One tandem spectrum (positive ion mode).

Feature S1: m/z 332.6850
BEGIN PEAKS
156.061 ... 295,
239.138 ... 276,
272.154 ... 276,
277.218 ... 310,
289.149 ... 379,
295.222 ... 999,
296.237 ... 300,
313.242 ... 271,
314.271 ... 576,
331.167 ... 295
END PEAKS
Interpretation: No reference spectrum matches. Formula: undetermined. Elutes at 4.7 min.

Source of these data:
Organism: Mus musculus
MS platform: maXis
Treatment: poly I:C, Streptococcus
Material: feces
Dataset: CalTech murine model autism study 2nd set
